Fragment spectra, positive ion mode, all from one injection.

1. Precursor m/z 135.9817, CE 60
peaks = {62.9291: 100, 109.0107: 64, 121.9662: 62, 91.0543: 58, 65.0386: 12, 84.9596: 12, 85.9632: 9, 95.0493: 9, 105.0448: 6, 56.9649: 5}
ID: Reads as inorganic or metal-containing ion. Estimated probability 0.80. The spectrum may be mixed. Observed at 344 s.

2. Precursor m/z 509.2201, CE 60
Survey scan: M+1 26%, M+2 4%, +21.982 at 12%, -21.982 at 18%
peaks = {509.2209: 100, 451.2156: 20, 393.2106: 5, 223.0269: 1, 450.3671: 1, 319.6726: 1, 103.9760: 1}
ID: Formula candidates: C26H37O8S+, score 0.78. Assuming C26H37O8S+: fragments: 451.2156 C24H35O6S+, 393.2106 C22H33O4S+, 223.0269 C7H11O6S+. Observed at 311 s.

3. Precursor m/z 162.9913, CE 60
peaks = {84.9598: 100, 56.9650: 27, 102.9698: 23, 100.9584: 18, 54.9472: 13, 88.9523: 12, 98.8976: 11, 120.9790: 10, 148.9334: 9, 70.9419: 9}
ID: Reads as inorganic or metal-containing ion. Estimated probability 0.80. The spectrum may be mixed. Observed at 411 s.

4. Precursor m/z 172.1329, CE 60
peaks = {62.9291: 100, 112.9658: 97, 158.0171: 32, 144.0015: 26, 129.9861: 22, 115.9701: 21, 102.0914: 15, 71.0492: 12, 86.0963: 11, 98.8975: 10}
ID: Best ion formula, uncertain: C9H18NO2+. This spectrum alone may not be enough to confirm it. Some main peaks are unassigned, so the spectrum may be mixed. The spectrum may be mixed. Observed at 319 s.

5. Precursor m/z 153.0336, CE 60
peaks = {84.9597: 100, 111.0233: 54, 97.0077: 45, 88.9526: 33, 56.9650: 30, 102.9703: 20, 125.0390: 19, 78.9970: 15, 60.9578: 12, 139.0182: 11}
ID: Neutral losses: C2H2O to 111.0233. The spectrum may be mixed. Observed at 363 s.

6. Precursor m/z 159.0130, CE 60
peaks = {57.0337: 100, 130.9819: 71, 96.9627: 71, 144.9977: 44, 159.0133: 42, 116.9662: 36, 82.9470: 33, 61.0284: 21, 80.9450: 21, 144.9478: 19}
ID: Reads as inorganic or metal-containing ion. Estimated probability 0.80. The spectrum may be mixed. Observed at 304 s.

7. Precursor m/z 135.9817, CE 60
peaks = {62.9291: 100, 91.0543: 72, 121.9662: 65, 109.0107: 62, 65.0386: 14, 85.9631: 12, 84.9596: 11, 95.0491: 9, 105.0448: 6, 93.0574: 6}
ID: Reads as inorganic or metal-containing ion. Estimated probability 0.80. The spectrum may be mixed. Observed at 285 s.

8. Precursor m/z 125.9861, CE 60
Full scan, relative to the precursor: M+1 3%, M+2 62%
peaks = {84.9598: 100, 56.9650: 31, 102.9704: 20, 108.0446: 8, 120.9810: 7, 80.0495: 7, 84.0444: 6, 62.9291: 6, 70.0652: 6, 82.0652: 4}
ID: Likely calcium adduct ion: CaC3H4NO2+. Estimated probability 0.65. Observed at 333 s.

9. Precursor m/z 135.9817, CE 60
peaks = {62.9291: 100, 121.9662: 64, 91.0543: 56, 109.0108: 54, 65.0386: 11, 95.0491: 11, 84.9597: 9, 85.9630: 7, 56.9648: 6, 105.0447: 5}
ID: Reads as inorganic or metal-containing ion. Estimated probability 0.80. The spectrum may be mixed. Observed at 391 s.

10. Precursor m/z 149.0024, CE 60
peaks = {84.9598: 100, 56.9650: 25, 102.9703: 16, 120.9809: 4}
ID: Likely calcium adduct ion: CaC5H5N2O+. Estimated probability 0.70. The spectrum may be mixed. Observed at 412 s.

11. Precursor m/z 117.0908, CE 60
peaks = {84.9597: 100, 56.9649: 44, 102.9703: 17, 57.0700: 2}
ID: Best ion formula, uncertain: C6H13O2+. Some main peaks are unassigned, so the spectrum may be mixed. The spectrum may be mixed. Observed at 400 s.

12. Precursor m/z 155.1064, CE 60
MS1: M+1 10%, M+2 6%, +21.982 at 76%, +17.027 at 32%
peaks = {98.9842: 100, 67.0543: (79, "C5H7+ (C4H8O2 lost)"), 109.1013: (59, "C8H13+ (CH2O2 lost)"), 95.0855: (23, "C7H11+ (C2H4O2 lost)"), 113.0188: 19, 81.0701: (19, "C6H9+ (C3H6O2 lost)"), 95.0491: (18, "C6H7O+ (C3H8O lost)"), 81.0335: (15, "C5H5O+ (C4H10O lost)"), 90.9034: 15, 99.0033: 15}
ID: Ion C9H15O2+, likely [M+H]+ of C9H14O2; structure open. Estimated probability 0.81. Observed at 426 s.

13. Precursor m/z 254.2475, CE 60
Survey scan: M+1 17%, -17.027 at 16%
peaks = {69.0699: (100, "C5H9+"), 83.0856: (78, "C6H11+"), 55.0544: (70, "C4H7+"), 97.1013: (54, "C7H13+"), 57.0701: (52, "C4H9+"), 81.0698: (37, "C6H9+"), 95.0856: (32, "C7H11+"), 67.0542: (29, "C5H7+"), 100.0757: (25, "C5H10NO+"), 71.0856: (23, "C5H11+")}
ID: A weak lead: FA 16:1 amide, C16H31NO, [M+H]+. Estimated probability 0.66. Observed at 322 s.

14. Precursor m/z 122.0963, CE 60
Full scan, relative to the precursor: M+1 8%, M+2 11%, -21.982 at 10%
peaks = {122.0965: (100, "C8H12N+ (precursor)"), 79.0542: (7, "C6H7+ (C2H5N lost)"), 62.9291: 5, 57.9349: 5, 107.0728: (4, "C7H9N+•"), 105.0335: 2, 107.9717: 2, 81.0699: (2, "C6H9+ (C2H3N lost)"), 95.0491: 2, 106.0651: (2, "C7H8N+ (CH4 lost)")}
ID: Ion C8H12N+, likely [M+H]+ of C8H11N; structure open. Estimated probability 0.79. Observed at 312 s.
Candidates for C8H11N [M+H]+, with the chance of each: 2,4,6-Trimethylpyridine, Cc1cc(C)nc(C)c1 43%; 2,3,6-trimethylpyridine, Cc1ccc(C)c(C)n1 4%; something else 53%

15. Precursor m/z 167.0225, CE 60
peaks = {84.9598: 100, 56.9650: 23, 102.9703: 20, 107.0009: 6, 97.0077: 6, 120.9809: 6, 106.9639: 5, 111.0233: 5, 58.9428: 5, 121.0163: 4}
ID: Reads as inorganic or metal-containing ion. Estimated probability 0.80. The spectrum may be mixed. Observed at 392 s.

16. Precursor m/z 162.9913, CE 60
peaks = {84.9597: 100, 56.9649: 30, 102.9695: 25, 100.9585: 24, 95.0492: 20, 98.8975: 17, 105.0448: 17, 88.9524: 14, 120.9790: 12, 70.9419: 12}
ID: Reads as inorganic or metal-containing ion. Estimated probability 0.80. The spectrum may be mixed. Observed at 376 s.

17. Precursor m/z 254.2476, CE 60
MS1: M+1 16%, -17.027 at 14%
peaks = {69.0699: (100, "C5H9+"), 83.0856: (77, "C6H11+"), 55.0544: (65, "C4H7+"), 57.0700: (49, "C4H9+"), 97.1010: (37, "C7H13+"), 254.2490: (32, "C16H32NO+ (precursor)"), 81.0699: (31, "C6H9+"), 95.0857: (30, "C7H11+"), 93.0700: (28, "C7H9+"), 97.0649: (28, "C6H9O+")}
ID: A weak lead: FA 16:1 amide, C16H31NO, [M+H]+. Estimated probability 0.66. Observed at 411 s.

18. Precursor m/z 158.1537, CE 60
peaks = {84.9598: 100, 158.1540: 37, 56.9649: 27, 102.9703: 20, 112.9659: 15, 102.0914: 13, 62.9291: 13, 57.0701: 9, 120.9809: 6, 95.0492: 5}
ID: Best ion formula, uncertain: C9H20NO+. Some main peaks are unassigned, so the spectrum may be mixed. The spectrum may be mixed. Observed at 330 s.

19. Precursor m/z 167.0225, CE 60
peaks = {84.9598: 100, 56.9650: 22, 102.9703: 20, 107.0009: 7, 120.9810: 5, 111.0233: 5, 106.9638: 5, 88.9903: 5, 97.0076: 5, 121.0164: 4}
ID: Reads as inorganic or metal-containing ion. Estimated probability 0.80. The spectrum may be mixed. Observed at 424 s.

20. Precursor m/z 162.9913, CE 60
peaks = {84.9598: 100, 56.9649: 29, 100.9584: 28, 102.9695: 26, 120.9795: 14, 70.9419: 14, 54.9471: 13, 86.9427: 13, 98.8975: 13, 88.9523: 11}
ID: Reads as inorganic or metal-containing ion. Estimated probability 0.80. The spectrum may be mixed. Observed at 286 s.

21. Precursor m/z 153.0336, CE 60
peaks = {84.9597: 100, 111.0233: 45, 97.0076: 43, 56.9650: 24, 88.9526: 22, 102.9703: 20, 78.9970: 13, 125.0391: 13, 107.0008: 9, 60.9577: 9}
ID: Neutral losses: C2H2O to 111.0233. The spectrum may be mixed. Observed at 320 s.

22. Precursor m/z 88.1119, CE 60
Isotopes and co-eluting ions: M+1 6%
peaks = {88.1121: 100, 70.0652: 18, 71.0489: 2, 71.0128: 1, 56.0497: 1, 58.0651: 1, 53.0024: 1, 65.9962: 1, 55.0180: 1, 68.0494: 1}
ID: Best ion formula, uncertain: C5H14N+. A better scan would help confirm this. Observed at 384 s.

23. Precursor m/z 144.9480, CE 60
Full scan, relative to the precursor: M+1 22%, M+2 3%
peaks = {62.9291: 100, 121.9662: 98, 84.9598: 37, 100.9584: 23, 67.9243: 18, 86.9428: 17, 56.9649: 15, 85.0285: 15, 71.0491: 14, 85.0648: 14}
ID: Reads as inorganic or metal-containing ion. Estimated probability 0.80. Observed at 335 s.

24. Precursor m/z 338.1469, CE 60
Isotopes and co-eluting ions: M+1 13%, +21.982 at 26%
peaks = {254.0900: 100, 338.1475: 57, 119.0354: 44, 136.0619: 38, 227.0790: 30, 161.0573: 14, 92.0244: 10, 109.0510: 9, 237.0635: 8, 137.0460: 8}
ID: Unknown. Observed at 339 s.

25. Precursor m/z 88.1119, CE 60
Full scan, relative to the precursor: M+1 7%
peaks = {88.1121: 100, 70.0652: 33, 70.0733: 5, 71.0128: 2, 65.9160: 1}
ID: The ion is C5H14N+. Observed at 295 s.

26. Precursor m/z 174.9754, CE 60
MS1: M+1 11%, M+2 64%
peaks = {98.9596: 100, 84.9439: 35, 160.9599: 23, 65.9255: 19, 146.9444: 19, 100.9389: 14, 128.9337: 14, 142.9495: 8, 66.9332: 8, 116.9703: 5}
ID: Reads as inorganic or metal-containing ion. Estimated probability 0.80. Observed at 427 s.

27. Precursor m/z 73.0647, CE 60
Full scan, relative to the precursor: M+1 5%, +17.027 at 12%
peaks = {55.0545: (100, "C4H7+ (H2O lost)"), 73.0648: (62, "C4H9O+ (precursor)"), 58.0415: 10, 53.0387: 6}
ID: Ion C4H9O+, likely [M+H]+ of C4H8O; structure open. Estimated probability 0.95. Observed at 370 s.
Candidates for C4H8O [M+H]+, with the chance of each: Butanone, CCC(C)=O 29%; 2-methylpropanal, CC(C)C=O 11%; something else 60%

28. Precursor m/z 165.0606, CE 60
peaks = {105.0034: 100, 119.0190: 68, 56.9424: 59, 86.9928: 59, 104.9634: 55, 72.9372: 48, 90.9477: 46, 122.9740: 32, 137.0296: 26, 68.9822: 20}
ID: Likely magnesium adduct ion: MgC4H13O5+. Estimated probability 0.82. The spectrum may be mixed. Observed at 410 s.

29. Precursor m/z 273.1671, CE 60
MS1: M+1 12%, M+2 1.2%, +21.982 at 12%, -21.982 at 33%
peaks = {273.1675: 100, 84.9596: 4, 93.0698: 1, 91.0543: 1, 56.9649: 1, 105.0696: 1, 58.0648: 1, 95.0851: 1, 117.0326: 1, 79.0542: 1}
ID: No confident match or formula. Observed at 348 s.

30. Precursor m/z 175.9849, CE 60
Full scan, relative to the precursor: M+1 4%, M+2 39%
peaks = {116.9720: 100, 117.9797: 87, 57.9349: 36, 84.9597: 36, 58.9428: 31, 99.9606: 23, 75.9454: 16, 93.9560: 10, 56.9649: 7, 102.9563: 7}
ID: Reads as inorganic or metal-containing ion. Estimated probability 0.80. Observed at 426 s.

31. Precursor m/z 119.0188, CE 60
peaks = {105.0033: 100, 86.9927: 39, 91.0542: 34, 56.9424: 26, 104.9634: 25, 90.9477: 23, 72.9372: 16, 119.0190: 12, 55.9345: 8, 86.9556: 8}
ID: Likely magnesium adduct ion: MgC2H7O4+. Estimated probability 0.82. The spectrum may be mixed. Observed at 318 s.

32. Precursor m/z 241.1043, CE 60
peaks = {241.1035: (100, "C10H18NaO5+ (precursor)"), 69.0699: (71, "C5H9+"), 55.0544: (56, "C4H7+"), 91.0542: (54, "C7H7+"), 165.0701: 54, 81.0701: (50, "C6H9+"), 93.0702: (42, "C7H9+"), 181.0475: (41, "C7H10NaO4+ (C3H8O lost)"), 79.0543: (36, "C6H7+"), 105.0701: (36, "C8H9+")}
ID: Best ion formula, uncertain: C10H18NaO5+. This spectrum alone may not be enough to confirm it. Estimated probability 0.57. The spectrum may be mixed. Observed at 379 s.

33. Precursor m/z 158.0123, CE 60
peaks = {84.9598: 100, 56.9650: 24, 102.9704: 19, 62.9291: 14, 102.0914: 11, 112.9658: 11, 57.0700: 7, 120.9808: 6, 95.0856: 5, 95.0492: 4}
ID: Reads as inorganic or metal-containing ion. Estimated probability 0.80. The spectrum may be mixed. Observed at 337 s.

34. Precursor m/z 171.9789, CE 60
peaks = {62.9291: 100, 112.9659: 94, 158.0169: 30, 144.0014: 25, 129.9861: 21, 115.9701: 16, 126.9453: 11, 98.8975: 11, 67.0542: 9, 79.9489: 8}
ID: Reads as inorganic or metal-containing ion. Estimated probability 0.80. The spectrum may be mixed. Observed at 336 s.

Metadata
Instrument: Thermo Q Exactive Orbitrap
Run type: standard
Method: positive mode, data-dependent top5 MS2
Material: cytokinin standard mix
This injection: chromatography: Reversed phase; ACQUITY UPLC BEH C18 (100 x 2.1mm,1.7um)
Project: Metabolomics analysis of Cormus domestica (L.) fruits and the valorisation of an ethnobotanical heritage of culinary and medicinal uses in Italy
